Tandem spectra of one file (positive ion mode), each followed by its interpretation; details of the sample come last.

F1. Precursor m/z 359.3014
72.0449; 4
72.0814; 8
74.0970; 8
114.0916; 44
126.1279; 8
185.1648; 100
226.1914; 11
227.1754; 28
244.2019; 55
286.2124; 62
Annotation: Candidate ion formulas, none certain: C18H39N4O3+ (96% of fragment height). Top candidate: [M+H]+ of C18H38N4O3. Assuming C18H39N4O3+: fragment formulas: 286.2124 C14H28N3O3+, 244.2019 C12H26N3O2+, 227.1754 C12H23N2O2+, 226.1914 C12H24N3O+, 185.1648 C10H21N2O+, 126.1279 C8H16N+, 114.0916 C6H12NO+, 74.0970 C4H12N+, 72.0814 C4H10N+. Eluted at 3.4 min.

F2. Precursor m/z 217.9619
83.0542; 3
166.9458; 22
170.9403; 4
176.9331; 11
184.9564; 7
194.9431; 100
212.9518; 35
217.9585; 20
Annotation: Likely inorganic or metal-containing ion. Eluted at 3.4 min.

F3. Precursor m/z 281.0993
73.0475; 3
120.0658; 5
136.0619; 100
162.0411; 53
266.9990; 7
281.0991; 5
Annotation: [M+H]+ of C10H12N6O4; best candidate, uncertain: 3-hydroxy-2-(7H-purin-6-ylcarbamoylamino)butanoic acid, CC(O)C(NC(=O)Nc1ncnc2nc[nH]c12)C(=O)O. Eluted at 3.6 min.
Peak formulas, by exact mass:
281.0991 = C10H13N6O4+ (precursor)
162.0411 = C6H4N5O+
136.0619 = C5H6N5+
120.0658 = C4H10NO3+
Candidates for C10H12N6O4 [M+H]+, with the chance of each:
0.66 3-hydroxy-2-(7H-purin-6-ylcarbamoylamino)butanoic acid, CC(O)C(NC(=O)Nc1ncnc2nc[nH]c12)C(=O)O
0.34 not listed

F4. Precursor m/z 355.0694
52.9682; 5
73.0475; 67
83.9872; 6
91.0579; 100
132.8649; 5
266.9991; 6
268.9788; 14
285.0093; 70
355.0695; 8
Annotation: Likely siloxane background ion. Eluted at 3.4 min.

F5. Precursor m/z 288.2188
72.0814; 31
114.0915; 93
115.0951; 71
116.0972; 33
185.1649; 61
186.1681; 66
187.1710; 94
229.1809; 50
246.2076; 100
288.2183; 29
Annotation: Neutral losses: C2H2O to 246.2076. By mass alone: 114.0915 C6H12NO+, 72.0814 C4H10N+. Eluted at 3.4 min.

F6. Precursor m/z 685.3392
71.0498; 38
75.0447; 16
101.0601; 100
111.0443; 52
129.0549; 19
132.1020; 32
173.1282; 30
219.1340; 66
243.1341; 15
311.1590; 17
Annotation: By mass alone: 132.1020 C6H14NO2+, 129.0549 C6H9O3+, 111.0443 C6H7O2+, 101.0601 C5H9O2+, 75.0447 C3H7O2+, 71.0498 C4H7O+. Eluted at 3.3 min.

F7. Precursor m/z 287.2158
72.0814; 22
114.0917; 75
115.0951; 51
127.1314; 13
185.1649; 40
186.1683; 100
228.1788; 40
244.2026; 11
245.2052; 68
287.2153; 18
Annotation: Neutral losses: C2H2O to 245.2052. By mass alone: 114.0917 C6H12NO+, 72.0814 C4H10N+. Eluted at 3.6 min.

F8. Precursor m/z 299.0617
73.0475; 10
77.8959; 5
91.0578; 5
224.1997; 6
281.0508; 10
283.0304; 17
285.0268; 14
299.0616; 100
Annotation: Likely metal adduct ion. Eluted at 3.5 min.

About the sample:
Sample origin: Nodularia sphaerocarpa PCC 7804
Acquired on: Q Exactive HF
This injection: extract: solid phase extraction; material: culture supernatant; setting: shaking flask culture
Dataset: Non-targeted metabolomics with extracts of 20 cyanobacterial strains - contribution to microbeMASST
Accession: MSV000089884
